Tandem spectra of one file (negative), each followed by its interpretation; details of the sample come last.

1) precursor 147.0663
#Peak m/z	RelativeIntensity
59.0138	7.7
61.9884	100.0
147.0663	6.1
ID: Composition C6H11O4-; not identified further. Much of the strong signal is not assigned to this ion.

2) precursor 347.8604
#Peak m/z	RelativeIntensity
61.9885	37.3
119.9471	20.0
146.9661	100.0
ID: Reads as inorganic or metal-containing ion. Estimated probability 0.80.

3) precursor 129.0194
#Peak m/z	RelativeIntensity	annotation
61.9884	15.2
85.0296	100.0	C4H5O2- (CO2 lost)
129.0195	31.4	C5H5O4- precursor
ID: Composition C5H5O4-; not identified further. Estimated probability 1.00.

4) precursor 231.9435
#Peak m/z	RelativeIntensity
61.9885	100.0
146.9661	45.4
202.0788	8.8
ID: Likely salt cluster ion: N3O9Na2-. Estimated probability 0.97.

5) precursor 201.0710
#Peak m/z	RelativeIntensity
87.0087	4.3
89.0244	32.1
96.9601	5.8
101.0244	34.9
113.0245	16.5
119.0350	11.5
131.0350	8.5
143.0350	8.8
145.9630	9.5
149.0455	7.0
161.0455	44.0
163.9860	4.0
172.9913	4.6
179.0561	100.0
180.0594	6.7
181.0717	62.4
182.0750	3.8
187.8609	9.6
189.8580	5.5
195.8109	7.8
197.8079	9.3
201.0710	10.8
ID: Unknown.

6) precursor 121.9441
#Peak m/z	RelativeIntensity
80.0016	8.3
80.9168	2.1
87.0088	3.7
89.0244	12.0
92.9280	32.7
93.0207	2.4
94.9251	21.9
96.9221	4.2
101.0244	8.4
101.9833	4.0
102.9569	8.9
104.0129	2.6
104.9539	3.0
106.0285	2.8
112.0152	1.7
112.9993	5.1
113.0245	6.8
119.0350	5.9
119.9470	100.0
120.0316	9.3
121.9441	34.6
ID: Unknown.

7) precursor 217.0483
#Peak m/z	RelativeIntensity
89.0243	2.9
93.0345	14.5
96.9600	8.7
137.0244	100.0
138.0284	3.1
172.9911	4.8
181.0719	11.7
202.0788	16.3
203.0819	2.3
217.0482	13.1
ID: Tentative composition C6H14ClO6-.

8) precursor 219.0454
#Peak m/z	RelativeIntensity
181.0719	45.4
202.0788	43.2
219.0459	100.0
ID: Likely Mannitol, OCC(O)C(O)C(O)C(O)CO or a close isomer (C6H14O6, [M+Cl]-). The selected precursor is its M+2 isotope peak. Estimated probability 0.80.

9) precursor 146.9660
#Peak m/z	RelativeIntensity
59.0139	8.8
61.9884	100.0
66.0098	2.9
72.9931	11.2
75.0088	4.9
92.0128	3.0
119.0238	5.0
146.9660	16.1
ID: Unknown.

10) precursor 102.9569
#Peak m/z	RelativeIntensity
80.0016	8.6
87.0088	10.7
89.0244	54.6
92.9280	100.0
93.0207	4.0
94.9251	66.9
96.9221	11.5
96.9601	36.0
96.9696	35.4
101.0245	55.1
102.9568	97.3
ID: Likely salt cluster ion: CHO2ClNa-. A better scan would help confirm this. Estimated probability 0.95.

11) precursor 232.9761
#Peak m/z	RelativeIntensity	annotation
109.0295	81.0	C6H5O2- (CO5S lost)
153.0193	100.0	C7H5O4- (SO3 lost)
232.9760	28.9	C7H5O7S- precursor
ID: Likely formula C7H6O7S ([M-H]-, ion C7H5O7S-). Likely class: Organic sulfuric acids and derivatives. Estimated probability 0.98.
Structure candidates for C7H6O7S [M-H]-, most likely first: 3,5-Dihydroxybenzoic acid sulfate, O=C(O)c1cc(O)cc(OS(=O)(=O)O)c1: 0.15; none of these: 0.85

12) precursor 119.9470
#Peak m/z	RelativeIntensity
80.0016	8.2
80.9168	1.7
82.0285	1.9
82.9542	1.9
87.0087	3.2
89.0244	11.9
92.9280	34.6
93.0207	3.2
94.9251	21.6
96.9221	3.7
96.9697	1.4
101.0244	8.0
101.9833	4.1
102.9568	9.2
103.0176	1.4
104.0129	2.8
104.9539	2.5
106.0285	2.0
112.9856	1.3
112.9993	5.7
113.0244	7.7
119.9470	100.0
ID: No annotation.

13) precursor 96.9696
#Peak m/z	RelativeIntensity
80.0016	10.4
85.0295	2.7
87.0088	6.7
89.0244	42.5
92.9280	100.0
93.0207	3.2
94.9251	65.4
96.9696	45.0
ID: Unassigned.

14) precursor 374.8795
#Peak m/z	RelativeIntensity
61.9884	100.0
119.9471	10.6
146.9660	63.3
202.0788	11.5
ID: Reads as inorganic or metal-containing ion. Estimated probability 0.80.

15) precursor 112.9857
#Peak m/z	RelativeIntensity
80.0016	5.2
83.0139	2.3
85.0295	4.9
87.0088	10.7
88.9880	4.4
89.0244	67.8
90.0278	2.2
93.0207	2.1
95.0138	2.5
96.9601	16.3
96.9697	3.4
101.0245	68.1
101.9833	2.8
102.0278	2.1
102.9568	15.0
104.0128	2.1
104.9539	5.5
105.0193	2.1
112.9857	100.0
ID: Unknown.
